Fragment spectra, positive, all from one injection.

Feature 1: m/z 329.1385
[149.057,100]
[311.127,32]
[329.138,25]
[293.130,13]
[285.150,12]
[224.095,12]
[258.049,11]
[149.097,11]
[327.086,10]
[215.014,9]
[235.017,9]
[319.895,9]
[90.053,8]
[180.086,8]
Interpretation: Ion formula probably C19H21O5+. Confidence 0.55. tR 0.9 min.
Peak assignments: 329.138 precursor; 311.127 C19H19O4+; 149.057 C9H9O2+

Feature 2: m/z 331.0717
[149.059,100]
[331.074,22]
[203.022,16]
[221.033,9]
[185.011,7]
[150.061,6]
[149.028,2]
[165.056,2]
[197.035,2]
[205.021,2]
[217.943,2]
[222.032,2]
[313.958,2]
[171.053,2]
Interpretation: Ranked ion formulas (unconfirmed): C11H15N4O6S+ (84% of fragment height). tR 1.1 min.

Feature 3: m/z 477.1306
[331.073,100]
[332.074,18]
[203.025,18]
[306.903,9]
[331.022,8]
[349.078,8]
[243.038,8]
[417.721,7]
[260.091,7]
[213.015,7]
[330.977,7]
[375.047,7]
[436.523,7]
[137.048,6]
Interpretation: Reads as metal adduct ion. This scan alone may not settle the call. Confidence 0.72. tR 1.1 min.

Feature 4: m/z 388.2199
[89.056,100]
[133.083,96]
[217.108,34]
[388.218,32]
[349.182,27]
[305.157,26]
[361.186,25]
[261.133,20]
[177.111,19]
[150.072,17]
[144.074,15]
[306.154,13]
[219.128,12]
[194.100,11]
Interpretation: Ion formula probably C15H34NO10+. The call may need more than this one scan. Much of the strong signal is not assigned to this ion. tR 2.7 min.

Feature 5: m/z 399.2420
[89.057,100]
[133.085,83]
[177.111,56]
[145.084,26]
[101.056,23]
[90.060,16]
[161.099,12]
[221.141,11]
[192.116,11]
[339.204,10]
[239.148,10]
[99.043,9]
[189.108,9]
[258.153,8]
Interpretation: Ion formula probably C18H39O7S+. The call may need more than this one scan. Confidence 0.66. tR 2.7 min.
Ranked candidates for C18H38O7S [M+H]+: 2-[2-(2-dodecoxyethoxy)ethoxy]ethyl hydrogen sulfate, CCCCCCCCCCCCOCCOCCOCCOS(=O)(=O)O (0.30); none of these (0.70)
Peak assignments: 239.148 C10H23O6+; 177.111 C8H17O4+; 161.099 C8H17OS+; 145.084 C7H13O3+; 133.085 C6H13O3+; 99.043 C5H7O2+

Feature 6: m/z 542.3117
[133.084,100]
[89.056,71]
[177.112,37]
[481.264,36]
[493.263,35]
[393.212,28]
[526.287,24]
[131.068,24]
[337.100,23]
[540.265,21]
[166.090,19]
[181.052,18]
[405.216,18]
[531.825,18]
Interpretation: Ion formula probably C24H48NO12+. This ion alone may not settle the call. Confidence 0.58. tR 2.9 min.
Peak assignments: 526.287 C23H44NO12+; 493.263 C23H41O11+; 481.264 C22H41O11+; 393.212 C18H33O9+; 177.112 C8H17O4+; 133.084 C6H13O3+

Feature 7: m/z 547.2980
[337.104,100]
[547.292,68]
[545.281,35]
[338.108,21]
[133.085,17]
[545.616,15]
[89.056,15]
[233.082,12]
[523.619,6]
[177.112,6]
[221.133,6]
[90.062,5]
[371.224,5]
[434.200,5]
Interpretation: Ranked ion formulas (unconfirmed): C27H44N2NaO8+ (71% of fragment height). tR 3.0 min.

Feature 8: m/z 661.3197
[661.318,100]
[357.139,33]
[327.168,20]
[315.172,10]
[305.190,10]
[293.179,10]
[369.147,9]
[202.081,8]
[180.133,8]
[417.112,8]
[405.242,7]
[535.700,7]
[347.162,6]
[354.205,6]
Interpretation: Likely formula C34H46N4O8 ([M+Na]+, ion C34H46N4NaO8+). This ion alone may not settle the call. Confidence 0.71. tR 3.4 min.

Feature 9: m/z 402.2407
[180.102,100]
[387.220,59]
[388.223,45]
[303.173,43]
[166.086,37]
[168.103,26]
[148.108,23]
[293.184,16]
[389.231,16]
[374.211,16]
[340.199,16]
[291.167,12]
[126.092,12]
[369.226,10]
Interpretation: Ranked ion formulas (unconfirmed): C19H36N3O4S+ (89% of fragment height). tR 3.4 min.

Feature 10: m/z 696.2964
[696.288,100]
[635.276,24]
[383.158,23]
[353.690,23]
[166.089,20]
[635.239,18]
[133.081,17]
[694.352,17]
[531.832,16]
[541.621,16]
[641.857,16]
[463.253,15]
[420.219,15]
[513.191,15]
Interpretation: Ion formula probably C32H48NaO15+. What was isolated is the M+1 isotope of that ion. tR 3.8 min.

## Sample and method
Organism: Homo sapiens
Instrument: maXis
Sample: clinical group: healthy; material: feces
Project: DrugMetabolism
Repository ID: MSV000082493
